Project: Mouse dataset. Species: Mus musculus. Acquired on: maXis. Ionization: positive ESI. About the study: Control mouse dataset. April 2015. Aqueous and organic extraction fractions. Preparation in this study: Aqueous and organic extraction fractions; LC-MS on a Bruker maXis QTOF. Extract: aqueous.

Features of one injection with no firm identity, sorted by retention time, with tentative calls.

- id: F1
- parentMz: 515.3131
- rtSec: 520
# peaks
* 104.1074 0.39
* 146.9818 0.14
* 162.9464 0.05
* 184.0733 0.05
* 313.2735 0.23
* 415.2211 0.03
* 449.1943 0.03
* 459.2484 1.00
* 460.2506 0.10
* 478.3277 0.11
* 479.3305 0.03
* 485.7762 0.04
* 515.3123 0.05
Losses from the precursor: C4H8 to 459.2484. Fragments with one fitting formula: 104.1074 C5H14NO+.

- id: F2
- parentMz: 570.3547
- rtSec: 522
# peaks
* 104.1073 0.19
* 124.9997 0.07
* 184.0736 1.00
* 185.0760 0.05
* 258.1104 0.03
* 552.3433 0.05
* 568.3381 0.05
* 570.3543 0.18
Probably LPC 22:5, C30H52NO7P, as [M+H]+. (p = 0.89).
Peak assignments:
570.3543: precursor
552.3433: C30H51NO6P+ (loss of H2O)
184.0736: C5H15NO4P+
124.9997: C2H6O4P+
104.1073: C5H14NO+

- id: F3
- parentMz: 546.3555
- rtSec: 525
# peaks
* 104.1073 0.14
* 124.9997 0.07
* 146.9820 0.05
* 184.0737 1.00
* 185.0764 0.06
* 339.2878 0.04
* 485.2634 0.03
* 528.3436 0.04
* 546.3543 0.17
Probably LPC 20:3, C28H52NO7P, as [M+H]+. (p = 0.73).
Peak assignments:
546.3543: precursor
184.0737: C5H15NO4P+
124.9997: C2H6O4P+
104.1073: C5H14NO+

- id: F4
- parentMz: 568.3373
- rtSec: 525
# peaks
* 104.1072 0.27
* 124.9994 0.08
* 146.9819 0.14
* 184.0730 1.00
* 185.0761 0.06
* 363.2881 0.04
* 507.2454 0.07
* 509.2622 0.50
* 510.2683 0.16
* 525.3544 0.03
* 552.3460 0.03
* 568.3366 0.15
Tentative composition C28H52NNaO7P+. Likely class: Glycerophospholipids. (p = 0.74).
Peak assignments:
568.3366: precursor
509.2622: C25H43NaO7P+ (loss of C3H9N)
146.9819: C2H5NaO4P+
104.1072: C5H14NO+

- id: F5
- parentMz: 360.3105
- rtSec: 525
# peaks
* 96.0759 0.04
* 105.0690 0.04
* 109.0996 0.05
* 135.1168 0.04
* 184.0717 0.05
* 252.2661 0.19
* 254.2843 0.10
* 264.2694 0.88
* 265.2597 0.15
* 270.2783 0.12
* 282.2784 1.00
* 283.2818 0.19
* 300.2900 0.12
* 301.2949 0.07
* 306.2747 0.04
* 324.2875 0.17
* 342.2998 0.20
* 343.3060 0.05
Tentatively the lipid Cer 20:0;O3 (C20H41NO4, [M+H]+). (p = 0.67).
Peak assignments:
342.2998: C20H40NO3+ (loss of H2O)
324.2875: C20H38NO2+ (loss of 2 H2O)
300.2900: C18H38NO2+ (loss of C2H4O2)
282.2784: C18H36NO+ (loss of C2H6O3)
270.2783: C17H36NO+ (loss of C3H6O3)
264.2694: C18H34N+ (loss of C2H8O4)
254.2843: C17H36N+

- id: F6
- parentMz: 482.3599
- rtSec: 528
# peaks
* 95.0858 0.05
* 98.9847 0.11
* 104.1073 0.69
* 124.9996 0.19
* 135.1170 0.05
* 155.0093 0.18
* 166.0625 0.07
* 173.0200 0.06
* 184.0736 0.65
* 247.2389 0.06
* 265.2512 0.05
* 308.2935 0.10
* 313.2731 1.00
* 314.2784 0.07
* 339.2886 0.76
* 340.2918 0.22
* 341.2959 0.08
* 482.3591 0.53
Tentatively the lipid LPE O-19:0 (C24H52NO6P, [M+H]+). (p = 0.61).
Peak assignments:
482.3591: precursor
339.2886: C21H39O3+
313.2731: C19H37O3+
265.2512: C18H33O+
184.0736: C5H15NO4P+
173.0200: C3H10O6P+
166.0625: C5H13NO3P+
155.0093: C3H8O5P+
135.1170: C10H15+
124.9996: C2H6O4P+
104.1073: C5H14NO+
98.9847: H4O4P+
95.0858: C7H11+

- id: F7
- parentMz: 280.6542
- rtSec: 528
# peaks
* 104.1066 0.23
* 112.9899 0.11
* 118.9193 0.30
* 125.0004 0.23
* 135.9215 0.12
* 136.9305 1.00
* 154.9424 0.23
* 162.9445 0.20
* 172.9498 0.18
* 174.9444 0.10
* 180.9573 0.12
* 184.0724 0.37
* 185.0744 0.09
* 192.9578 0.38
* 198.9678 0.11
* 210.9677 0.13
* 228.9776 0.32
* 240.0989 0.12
Likely inorganic or metal-containing ion. (p = 0.80)

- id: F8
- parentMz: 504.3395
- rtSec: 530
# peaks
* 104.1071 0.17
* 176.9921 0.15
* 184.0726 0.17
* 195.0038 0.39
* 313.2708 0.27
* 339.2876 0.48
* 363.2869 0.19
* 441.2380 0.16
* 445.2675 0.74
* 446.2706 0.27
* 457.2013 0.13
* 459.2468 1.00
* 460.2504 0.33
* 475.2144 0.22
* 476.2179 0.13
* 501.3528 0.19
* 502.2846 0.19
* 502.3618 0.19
Tentative composition C24H52NNaO6P+. A better scan would help confirm this.
